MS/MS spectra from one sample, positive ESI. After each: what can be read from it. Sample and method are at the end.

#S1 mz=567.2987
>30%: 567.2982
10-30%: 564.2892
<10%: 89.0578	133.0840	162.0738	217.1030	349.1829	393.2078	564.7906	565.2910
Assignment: Small ions: 89.0578 C4H9O2+. Possible markers: 89.0578 (polyethylene glycol unit). tR 3.7 min.

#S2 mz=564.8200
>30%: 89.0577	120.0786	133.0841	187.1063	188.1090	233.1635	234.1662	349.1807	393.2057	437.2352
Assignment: Small ions: 89.0577 C4H9O2+. Possible markers: 89.0577 (polyethylene glycol unit). tR 3.7 min.

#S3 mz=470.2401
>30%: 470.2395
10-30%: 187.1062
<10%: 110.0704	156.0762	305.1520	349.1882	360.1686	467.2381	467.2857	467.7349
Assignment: No confident match or formula. tR 3.7 min.

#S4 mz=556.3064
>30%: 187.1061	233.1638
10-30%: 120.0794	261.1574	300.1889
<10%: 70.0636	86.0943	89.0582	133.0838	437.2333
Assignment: Small ions: 89.0582 C4H9O2+, 86.0943 C5H12N+, 70.0636 C4H8N+. tR 3.8 min.

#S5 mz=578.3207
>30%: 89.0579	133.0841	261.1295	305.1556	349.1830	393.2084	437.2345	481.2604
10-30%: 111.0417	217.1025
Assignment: Small ions: 89.0579 C4H9O2+. Possible markers: 89.0579 (polyethylene glycol unit). tR 3.8 min.

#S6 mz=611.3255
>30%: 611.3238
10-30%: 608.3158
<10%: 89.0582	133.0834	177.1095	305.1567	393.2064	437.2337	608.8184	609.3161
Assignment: Small ions: 89.0582 C4H9O2+. Possible markers: 89.0582 (polyethylene glycol unit). tR 3.8 min.

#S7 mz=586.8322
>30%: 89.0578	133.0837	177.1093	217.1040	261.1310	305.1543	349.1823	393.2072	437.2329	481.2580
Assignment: Small ions: 89.0578 C4H9O2+. Possible markers: 89.0578 (polyethylene glycol unit). tR 3.8 min.

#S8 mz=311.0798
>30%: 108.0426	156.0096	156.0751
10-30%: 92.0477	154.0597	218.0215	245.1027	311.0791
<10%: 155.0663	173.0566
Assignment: Likely Sulfadimethoxine, COc1cc(NS(=O)(=O)c2ccc(N)cc2)nc(OC)n1 (C12H14N4O4S, [M+H]+). Likely class: Benzene and substituted derivatives. tR 3.8 min.
Fragment ions: 92.0477 = C6H6N+ (*c1ccc(N)cc1); 108.0426 = C6H6NO+; 154.0597 = C6H8N3O2+ (*Nc1cc(OC)nc(OC)n1); 156.0096 = C6H6NO2S+ (*S(=O)(=O)c1ccc(N)cc1); 156.0751 = C6H10N3O2+ (*Nc1cc(OC)nc(OC)n1); 218.0215 = C6H8N3O4S+ (*S(=O)(=O)Nc1cc(OC)nc(OC)n1); 245.1027 = C12H13N4O2+ (H2O2S lost); 311.0791 = C12H15N4O4S+ (precursor)
Structure candidates for C12H14N4O4S [M+H]+, most likely first: Sulfadimethoxine, COc1cc(NS(=O)(=O)c2ccc(N)cc2)nc(OC)n1: 0.79; sulphamoprine, COc1cc(OC)nc(NS(=O)(=O)c2ccc(N)cc2)n1: 0.09; Sulfadoxine, COc1ncnc(NS(=O)(=O)c2ccc(N)cc2)c1OC: 0.05; not listed: 0.07

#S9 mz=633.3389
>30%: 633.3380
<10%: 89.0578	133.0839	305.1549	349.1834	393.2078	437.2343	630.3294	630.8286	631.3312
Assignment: Small ions: 89.0578 C4H9O2+. Possible markers: 89.0578 (polyethylene glycol unit). tR 3.8 min.

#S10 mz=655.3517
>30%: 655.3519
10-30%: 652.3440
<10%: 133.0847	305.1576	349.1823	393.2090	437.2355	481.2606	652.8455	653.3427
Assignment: Best ion formula, uncertain: C30H55O15+. This scan alone may not settle the call. tR 3.8 min.

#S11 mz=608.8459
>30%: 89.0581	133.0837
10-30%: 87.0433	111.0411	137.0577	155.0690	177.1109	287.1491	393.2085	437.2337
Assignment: Small ions: 89.0581 C4H9O2+, 87.0433 C4H7O2+. Possible markers: 89.0581 (polyethylene glycol unit). tR 3.8 min.

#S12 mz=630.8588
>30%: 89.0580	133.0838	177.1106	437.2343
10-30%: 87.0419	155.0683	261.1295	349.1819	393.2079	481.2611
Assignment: Small ions: 89.0580 C4H9O2+, 87.0419 C4H7O2+. Possible markers: 89.0580 (polyethylene glycol unit). tR 3.9 min.

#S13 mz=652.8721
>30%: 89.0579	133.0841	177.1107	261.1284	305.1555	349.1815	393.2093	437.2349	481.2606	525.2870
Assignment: Small ions: 89.0579 C4H9O2+. Possible markers: 89.0579 (polyethylene glycol unit). tR 3.9 min.

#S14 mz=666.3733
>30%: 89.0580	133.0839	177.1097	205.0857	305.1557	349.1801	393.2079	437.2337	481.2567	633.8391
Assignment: Small ions: 89.0580 C4H9O2+. Possible markers: 89.0580 (polyethylene glycol unit). tR 3.9 min.

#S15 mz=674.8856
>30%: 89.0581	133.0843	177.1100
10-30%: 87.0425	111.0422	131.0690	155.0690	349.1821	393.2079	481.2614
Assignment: Small ions: 89.0581 C4H9O2+, 87.0425 C4H7O2+. Possible markers: 89.0581 (polyethylene glycol unit). tR 3.9 min.

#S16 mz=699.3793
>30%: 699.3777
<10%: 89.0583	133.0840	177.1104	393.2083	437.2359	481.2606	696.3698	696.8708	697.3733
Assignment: Small ions: 89.0583 C4H9O2+. Possible markers: 89.0583 (polyethylene glycol unit). tR 4.0 min.

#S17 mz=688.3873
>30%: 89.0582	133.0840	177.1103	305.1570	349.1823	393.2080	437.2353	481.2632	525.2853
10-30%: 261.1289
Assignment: Small ions: 89.0582 C4H9O2+. Possible markers: 89.0582 (polyethylene glycol unit). Tentative formulas, best first: C34H58NO13+ 0.16. tR 4.0 min.

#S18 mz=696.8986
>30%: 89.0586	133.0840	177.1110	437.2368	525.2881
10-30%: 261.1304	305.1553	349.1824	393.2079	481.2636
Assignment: Small ions: 89.0586 C4H9O2+. Possible markers: 89.0586 (polyethylene glycol unit). tR 4.0 min.

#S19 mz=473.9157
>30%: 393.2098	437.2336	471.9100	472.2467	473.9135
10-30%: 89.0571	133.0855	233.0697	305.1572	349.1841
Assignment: Small ions: 89.0571 C4H9O2+. Possible markers: 89.0571 (polyethylene glycol unit). tR 4.0 min.

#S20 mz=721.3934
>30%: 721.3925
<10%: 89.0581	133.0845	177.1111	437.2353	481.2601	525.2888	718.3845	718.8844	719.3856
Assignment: Best ion formula, uncertain: C43H53N4O6+. This scan alone may not settle the call. tR 4.0 min.

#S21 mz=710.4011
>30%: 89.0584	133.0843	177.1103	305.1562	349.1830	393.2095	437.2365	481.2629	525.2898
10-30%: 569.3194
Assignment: Small ions: 89.0584 C4H9O2+. Possible markers: 89.0584 (polyethylene glycol unit). tR 4.0 min.

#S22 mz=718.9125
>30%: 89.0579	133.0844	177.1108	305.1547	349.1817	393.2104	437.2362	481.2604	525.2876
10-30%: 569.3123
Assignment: Small ions: 89.0579 C4H9O2+. Possible markers: 89.0579 (polyethylene glycol unit). tR 4.0 min.

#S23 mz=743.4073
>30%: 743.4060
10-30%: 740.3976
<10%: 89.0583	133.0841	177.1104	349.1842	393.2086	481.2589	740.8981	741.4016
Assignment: Small ions: 89.0583 C4H9O2+. Possible markers: 89.0583 (polyethylene glycol unit). tR 4.0 min.

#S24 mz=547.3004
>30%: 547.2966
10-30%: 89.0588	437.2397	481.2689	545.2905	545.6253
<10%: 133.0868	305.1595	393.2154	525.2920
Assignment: Small ions: 89.0588 C4H9O2+. Possible markers: 89.0588 (polyethylene glycol unit). tR 4.1 min.

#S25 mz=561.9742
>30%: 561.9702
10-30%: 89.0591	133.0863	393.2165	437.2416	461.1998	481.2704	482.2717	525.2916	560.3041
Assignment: Small ions: 89.0591 C4H9O2+. Possible markers: 89.0591 (polyethylene glycol unit). tR 4.1 min.

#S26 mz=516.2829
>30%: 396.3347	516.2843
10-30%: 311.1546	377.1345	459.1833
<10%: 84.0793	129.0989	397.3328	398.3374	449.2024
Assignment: Small ions: 84.0793 C5H10N+. Possible markers: 84.0793 (lysine or pipecolate immonium). tR 4.2 min.

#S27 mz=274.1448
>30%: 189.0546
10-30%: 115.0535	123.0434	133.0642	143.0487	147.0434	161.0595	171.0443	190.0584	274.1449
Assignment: Ion formula C16H20NO3+; adduct and structure open. tR 4.3 min.
Fragment ions: 115.0535 = C9H7+ (C7H13NO3 lost); 123.0434 = C7H7O2+ (C9H13NO lost); 133.0642 = C9H9O+ (C7H11NO2 lost); 143.0487 = C10H7O+ (C6H13NO2 lost); 147.0434 = C9H7O2+ (C7H13NO lost); 161.0595 = C10H9O2+ (C6H11NO lost)

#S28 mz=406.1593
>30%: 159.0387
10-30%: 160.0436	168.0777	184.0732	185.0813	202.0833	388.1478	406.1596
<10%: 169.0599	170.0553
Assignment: Precursor loses H2O to 388.1478. Tentative formulas, best first: C19H24N3O7+ 0.69. The first would be C19H23N3O7 as [M+H]+. If C19H24N3O7+: peaks explained: 388.1478 C19H22N3O6+, 202.0833 C12H12NO2+, 184.0732 C12H10NO+, 170.0553 C6H8N3O3+, 169.0599 C7H9N2O3+, 168.0777 C12H10N+, 159.0387 C5H7N2O4+. tR 4.5 min.

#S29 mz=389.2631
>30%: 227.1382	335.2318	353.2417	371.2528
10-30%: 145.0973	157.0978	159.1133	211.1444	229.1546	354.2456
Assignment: [M+H-2H2O]+ of C24H40O6; a weak lead is 2b-Hydroxycholate, CC(CCC(=O)O)C1CCC2C3C(O)CC4CC(O)C(O)CC4(C)C3CC(O)C12C or something close to it. Likely class: Steroids and steroid derivatives. tR 4.6 min.
Fragment ions: 157.0978 = C12H13+; 159.1133 = C12H15+; 211.1444 = C16H19+ (C8H18O4 lost); 227.1382 = C16H19O+ (C8H18O3 lost); 229.1546 = C16H21O+ (C8H16O3 lost); 335.2318 = C24H31O+ (3 H2O lost); 353.2417 = C24H33O2+ (2 H2O lost); 371.2528 = C24H35O3+ (H2O lost)

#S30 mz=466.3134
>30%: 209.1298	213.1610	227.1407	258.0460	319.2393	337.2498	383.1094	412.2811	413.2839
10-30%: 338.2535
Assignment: Likely glycocholic acid, CC(CCC(=O)NCC(=O)O)C1CCC2C3C(O)CC4CC(O)CCC4(C)C3CC(O)C12C (C26H43NO6, [M+H]+). Likely class: Steroids and steroid derivatives. tR 4.7 min.
Fragment ions: 209.1298 = C16H17+; 213.1610 = C16H21+; 227.1407 = C16H19O+; 319.2393 = C24H31+ (C2H13NO6 lost); 337.2498 = C24H33O+ (C2H11NO5 lost); 412.2811 = C26H38NO3+ (3 H2O lost)
Structure candidates for C26H43NO6 [M+H]+, most likely first: glycocholic acid, CC(CCC(=O)NCC(=O)O)C1CCC2C3C(O)CC4CC(O)CCC4(C)C3CC(O)C12C: 0.81; CC(CCC(=O)NCC(=O)O)C1CCC2C3(O)CCC4CC(O)CCC4(C)C3CC(O)C12C: 0.07; not listed: 0.12

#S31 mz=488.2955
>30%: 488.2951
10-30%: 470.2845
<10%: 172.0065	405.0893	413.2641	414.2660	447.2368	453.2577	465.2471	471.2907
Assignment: [M+Na]+ of C26H43NO6; a weak lead is glycocholic acid, CC(CCC(=O)NCC(=O)O)C1CCC2C3C(O)CC4CC(O)CCC4(C)C3CC(O)C12C or something close to it. Likely class: Steroids and steroid derivatives. tR 4.7 min.
Fragment ions: 470.2845 = C26H41NNaO5+ (H2O lost); 488.2951 = C26H43NNaO6+ (precursor)

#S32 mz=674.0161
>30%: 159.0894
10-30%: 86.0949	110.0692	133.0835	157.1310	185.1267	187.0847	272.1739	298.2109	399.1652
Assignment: Small ions: 86.0949 C5H12N+. tR 4.8 min.

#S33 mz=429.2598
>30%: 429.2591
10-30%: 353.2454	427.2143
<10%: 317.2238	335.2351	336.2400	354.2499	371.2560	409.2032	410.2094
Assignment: Ion formula C24H38NaO5+; adduct and structure open. Likely class: Steroids and steroid derivatives. tR 4.8 min.
Fragment ions: 335.2351 = C24H31O+ (H7NaO4 lost); 429.2591 = C24H38NaO5+ (precursor)

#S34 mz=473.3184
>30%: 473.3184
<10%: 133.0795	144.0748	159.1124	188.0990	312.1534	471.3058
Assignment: Best ion formula, uncertain: C27H46NaO5+. This ion alone may not settle the call. tR 5.0 min.

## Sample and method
Organism or sample type: Homo sapiens
Acquired on: maXis
Preparation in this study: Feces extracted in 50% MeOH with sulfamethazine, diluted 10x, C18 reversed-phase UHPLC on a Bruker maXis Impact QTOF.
Run details: treatment: no buffer; extract: 50% methanol; material: feces; clinical group: HIV infection with opioid and methamphetamine addiction; method: C18 RP-UHPLC, Bruker maXis Impact
Title: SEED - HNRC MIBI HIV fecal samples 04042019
